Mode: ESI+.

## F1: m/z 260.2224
70.0655 : 1288 <C4H8N+>;
71.0858 : 731 <C5H11+ from *CCCCC>;
81.0704 : 405 <C6H9+>;
88.0759 : 7441 <C4H10NO+>;
106.0864 : 10000 <C4H12NO2+ from *N(CCO)CCO>;
199.1696 : 2778 <C12H23O2+>;
203.1046 : 3528;
219.0473 : 589;
260.2218 : 939 <C14H30NO3+ (precursor)>
-> [M+H]+ of C14H29NO3, probably N,N-bis(2-hydroxyethyl)decanamide, CCCCCCCCCC(=O)N(CCO)CCO. Confidence 0.75. Retention 287 s.
Structure candidates for C14H29NO3 [M+H]+, most likely first: 0.75 N,N-bis(2-hydroxyethyl)decanamide, CCCCCCCCCC(=O)N(CCO)CCO; 0.25 none of these

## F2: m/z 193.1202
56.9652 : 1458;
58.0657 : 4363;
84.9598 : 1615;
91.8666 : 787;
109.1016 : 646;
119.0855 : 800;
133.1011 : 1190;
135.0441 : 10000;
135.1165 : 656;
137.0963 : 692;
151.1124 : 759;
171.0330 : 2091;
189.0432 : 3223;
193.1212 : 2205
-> Fragments with one fitting formula: 151.1124 C10H15O+, 137.0963 C9H13O+, 135.1165 C10H15+, 119.0855 C9H11+, 109.1016 C8H13+, 58.0657 C3H8N+. No confident formula. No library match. Retention 297 s.

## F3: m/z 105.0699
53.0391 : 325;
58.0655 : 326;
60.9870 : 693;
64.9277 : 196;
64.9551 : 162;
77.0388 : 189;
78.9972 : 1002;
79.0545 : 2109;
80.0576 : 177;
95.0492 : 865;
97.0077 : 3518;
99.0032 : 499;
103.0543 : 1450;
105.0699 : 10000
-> Composition C8H9+; not identified further. Retention 305 s.

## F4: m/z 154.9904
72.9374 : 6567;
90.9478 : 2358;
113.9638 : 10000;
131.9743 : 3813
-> Reads as inorganic or metal-containing ion. Confidence 0.80. Retention 305 s.

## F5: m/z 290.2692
53.9187 : 296;
70.9424 : 352;
71.0859 : 404 <C5H11+>;
74.0602 : 994 <C3H8NO+>;
80.0665 : 369;
88.0759 : 1006 <C4H10NO+>;
91.8667 : 423;
106.8559 : 340;
122.0811 : 509 <C4H12NO3+>;
242.2484 : 4504 <C15H32NO+>;
255.9643 : 411;
290.2690 : 10000 <C16H36NO3+ (precursor)>
-> [M+H]+ of C16H35NO3; a weak lead is N,N-bis(2-hydroxyethyl)dodecan-1-amine oxide, CCCCCCCCCCCC[N+]([O-])(CCO)CCO or something close to it. Likely class: Organonitrogen compounds. Confidence 0.64. Retention 307 s.
Structure candidates for C16H35NO3 [M+H]+, most likely first: 0.64 N,N-bis(2-hydroxyethyl)dodecan-1-amine oxide, CCCCCCCCCCCC[N+]([O-])(CCO)CCO; 0.36 none of these

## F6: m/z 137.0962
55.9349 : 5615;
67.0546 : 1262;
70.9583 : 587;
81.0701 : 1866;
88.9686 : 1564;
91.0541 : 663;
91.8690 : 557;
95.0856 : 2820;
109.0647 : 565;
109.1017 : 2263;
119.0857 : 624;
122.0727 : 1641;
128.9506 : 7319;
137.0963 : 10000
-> Composition C9H13O+; not identified further. Retention 308 s.

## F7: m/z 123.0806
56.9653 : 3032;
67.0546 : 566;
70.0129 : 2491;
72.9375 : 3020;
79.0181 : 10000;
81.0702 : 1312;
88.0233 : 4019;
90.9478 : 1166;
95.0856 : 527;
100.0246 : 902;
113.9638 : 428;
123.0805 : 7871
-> C8H11O+; most likely C8H10O as [M+H]+. No structure assigned. Retention 314 s.

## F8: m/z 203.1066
111.9681 : 1121;
167.0856 : 10000 <C13H11+>;
185.0965 : 3093 <C13H13O+>;
203.1063 : 1222 <C13H15O2+ (precursor)>
-> C13H15O2+; most likely C13H14O2 as [M+H]+. No structure assigned. Confidence 0.74. Retention 318 s.
Structure candidates for C13H14O2 [M+H]+, most likely first: 0.12 spiro[2-benzofuran-3,1'-cyclohexane]-1-one, O=C1OC2(CCCCC2)c2ccccc21; 0.88 none of these

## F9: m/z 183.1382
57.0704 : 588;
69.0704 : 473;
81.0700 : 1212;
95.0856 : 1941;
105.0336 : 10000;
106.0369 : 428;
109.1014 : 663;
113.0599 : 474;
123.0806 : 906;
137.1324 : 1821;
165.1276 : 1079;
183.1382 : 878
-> Ion formula probably C11H19O2+. Much of the strong signal is not assigned to this ion. Retention 321 s.

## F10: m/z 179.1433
56.9653 : 6411;
81.0701 : 1906 <C6H9+>;
95.0857 : 2573 <C7H11+>;
97.9913 : 2817;
105.0700 : 1472 <C8H9+>;
116.0022 : 1445;
119.0856 : 3975 <C9H11+>;
121.1015 : 1564 <C9H13+>;
128.9509 : 1647;
133.1014 : 1592 <C10H13+>;
135.1168 : 1775 <C10H15+>;
137.0961 : 2522 <C9H13O+>;
161.1327 : 5835 <C12H17+>;
179.1428 : 10000 <C12H19O+ (precursor)>
-> Composition C12H19O+; not identified further. Confidence 1.00. Retention 324 s.

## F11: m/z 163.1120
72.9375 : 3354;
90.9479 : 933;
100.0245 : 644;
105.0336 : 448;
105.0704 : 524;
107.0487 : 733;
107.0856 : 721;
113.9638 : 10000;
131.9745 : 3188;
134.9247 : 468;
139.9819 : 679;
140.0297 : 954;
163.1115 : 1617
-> Composition C11H15O+; not identified further. A better scan would help confirm this. Much of the strong signal is not assigned to this ion. Retention 327 s.

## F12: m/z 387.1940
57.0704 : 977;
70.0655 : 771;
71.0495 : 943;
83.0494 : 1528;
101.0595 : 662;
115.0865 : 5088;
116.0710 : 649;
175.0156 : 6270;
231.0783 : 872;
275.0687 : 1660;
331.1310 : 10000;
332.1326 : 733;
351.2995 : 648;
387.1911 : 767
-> Mass differences fit C4H8 to 331.1310. Fragments with one fitting formula: 116.0710 C5H10NO2+, 115.0865 C5H11N2O+, 101.0595 C5H9O2+, 83.0494 C5H7O+, 71.0495 C4H7O+, 70.0655 C4H8N+, 57.0704 C4H9+. No confident formula. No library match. Retention 329 s.

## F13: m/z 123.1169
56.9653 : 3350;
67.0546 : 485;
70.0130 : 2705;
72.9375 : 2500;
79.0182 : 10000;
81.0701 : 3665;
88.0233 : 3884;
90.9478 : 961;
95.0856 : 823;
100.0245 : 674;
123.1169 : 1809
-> Composition C9H15+; not identified further. Much of the strong signal is not assigned to this ion. Retention 337 s.

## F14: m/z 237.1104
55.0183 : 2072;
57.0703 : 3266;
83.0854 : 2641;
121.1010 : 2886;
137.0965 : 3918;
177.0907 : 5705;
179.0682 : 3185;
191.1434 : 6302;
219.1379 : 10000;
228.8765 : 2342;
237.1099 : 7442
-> Fragments with one fitting formula: 137.0965 C9H13O+, 121.1010 C9H13+, 83.0854 C6H11+, 57.0703 C4H9+, 55.0183 C3H3O+. No confident formula. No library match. Retention 339 s.

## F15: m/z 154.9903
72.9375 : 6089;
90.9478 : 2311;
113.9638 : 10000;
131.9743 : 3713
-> Reads as inorganic or metal-containing ion. Confidence 0.80. Retention 339 s.

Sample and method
Organism: Pseudomonas psychrophila
MS platform: Q Exactive
Study design: Extracts of Pseudomonas psychrophila isolates from cheese were profiled by untargeted LC-MS/MS. Some cultures were grown with added iron (3 mM Fe), alongside blanks and standard mixes.
Preparation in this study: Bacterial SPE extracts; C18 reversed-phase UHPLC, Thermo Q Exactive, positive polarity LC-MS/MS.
Sample metadata: method: C18 RP, positive, Q Exactive
Project: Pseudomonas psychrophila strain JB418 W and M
